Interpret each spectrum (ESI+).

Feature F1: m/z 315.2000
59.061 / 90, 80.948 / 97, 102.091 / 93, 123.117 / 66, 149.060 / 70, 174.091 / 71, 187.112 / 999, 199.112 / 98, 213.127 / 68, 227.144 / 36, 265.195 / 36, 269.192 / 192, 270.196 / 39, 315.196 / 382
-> Small ions: 123.117 C9H15+, 59.061 C2H7N2+. No confident formula. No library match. Elutes at 252 s.

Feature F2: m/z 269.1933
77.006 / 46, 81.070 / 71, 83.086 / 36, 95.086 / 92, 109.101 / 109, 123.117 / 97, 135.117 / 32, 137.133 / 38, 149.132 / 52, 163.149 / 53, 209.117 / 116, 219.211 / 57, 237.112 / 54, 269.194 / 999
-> Small ions: 163.149 C12H19+, 149.132 C11H17+, 137.133 C10H17+, 135.117 C10H15+, 123.117 C9H15+, 109.101 C8H13+, 95.086 C7H11+, 83.086 C6H11+, 81.070 C6H9+. No confident formula. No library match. Elutes at 252 s.

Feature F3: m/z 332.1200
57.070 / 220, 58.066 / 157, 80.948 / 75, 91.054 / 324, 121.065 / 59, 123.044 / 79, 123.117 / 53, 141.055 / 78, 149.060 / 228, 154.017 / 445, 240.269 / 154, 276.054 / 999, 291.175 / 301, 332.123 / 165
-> Small ions: 123.117 C9H15+, 123.044 C7H7O2+, 121.065 C8H9O+, 91.054 C7H7+, 58.066 C3H8N+, 57.070 C4H9+. No confident formula. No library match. Elutes at 249 s.

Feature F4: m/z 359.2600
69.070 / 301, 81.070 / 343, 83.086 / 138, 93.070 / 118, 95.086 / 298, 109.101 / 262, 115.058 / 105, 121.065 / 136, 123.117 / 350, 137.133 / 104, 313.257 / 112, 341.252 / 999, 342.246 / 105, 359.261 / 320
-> Best ion formula, uncertain: C23H35O3+. A better scan would help confirm this. Elutes at 250 s.
Fragment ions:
- 69.070 C5H9+
- 81.070 C6H9+
- 83.086 C6H11+
- 93.070 C7H9+
- 95.086 C7H11+
- 109.101 C8H13+
- 121.065 C8H9O+
- 123.117 C9H15+
- 137.133 C10H17+
- 359.261 precursor

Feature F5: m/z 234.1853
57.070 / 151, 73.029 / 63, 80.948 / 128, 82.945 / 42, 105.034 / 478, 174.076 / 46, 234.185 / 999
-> Ion formula C15H24NO+; adduct and structure open. Class: Benzene and substituted derivatives. A better scan would help confirm this. Elutes at 251 s.
Fragment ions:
- 57.070 C4H9+ loss of C11H15NO
- 105.034 C7H5O+ loss of C8H19N
- 234.185 precursor

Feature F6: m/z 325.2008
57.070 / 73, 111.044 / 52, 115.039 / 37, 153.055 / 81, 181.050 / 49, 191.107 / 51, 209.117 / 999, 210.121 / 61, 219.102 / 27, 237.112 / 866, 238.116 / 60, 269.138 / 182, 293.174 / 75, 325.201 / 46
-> Ion C18H29O5+, likely [M+H]+ of C18H28O5; structure open. Elutes at 251 s.
Fragment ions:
- 57.070 C4H9+
- 111.044 C6H7O2+
- 153.055 C8H9O3+ loss of C10H20O2
- 181.050 C9H9O4+ loss of C9H20O
- 191.107 C12H15O2+ loss of C6H14O3
- 209.117 C12H17O3+ loss of C6H12O2
- 237.112 C13H17O4+ loss of C5H12O
- 269.138 C14H21O5+ loss of C4H8
- 293.174 C17H25O4+ loss of CH4O
- 325.201 precursor

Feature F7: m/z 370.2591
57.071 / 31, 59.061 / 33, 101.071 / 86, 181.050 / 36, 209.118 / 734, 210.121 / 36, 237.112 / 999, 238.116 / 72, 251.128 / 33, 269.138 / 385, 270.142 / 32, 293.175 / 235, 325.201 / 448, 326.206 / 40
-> Best ion formula, uncertain: C20H36NO5+. Elutes at 251 s.
Fragment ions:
- 209.118 C12H17O3+ loss of C8H19NO2
- 269.138 C14H21O5+ loss of C6H15N
- 293.175 C17H25O4+ loss of C3H11NO
- 325.201 C18H29O5+ loss of C2H7N

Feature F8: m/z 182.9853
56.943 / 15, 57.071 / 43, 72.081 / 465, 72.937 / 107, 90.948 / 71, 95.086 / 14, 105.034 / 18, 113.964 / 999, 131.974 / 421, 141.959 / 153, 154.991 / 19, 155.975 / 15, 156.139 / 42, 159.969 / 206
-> Probably not a sample metabolite as such: iron adduct ion, FeC5H7N2O2+. Elutes at 250 s.

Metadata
Source given for the study: environmental samples
Mass spectrometer: Q Exactive
Preparation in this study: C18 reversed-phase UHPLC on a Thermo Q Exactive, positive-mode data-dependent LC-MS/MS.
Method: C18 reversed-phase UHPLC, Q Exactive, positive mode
Title: EMP 500 Metabolomics
Tags: EMP500, Earth Microbiome Project, Metabolomics
Accession: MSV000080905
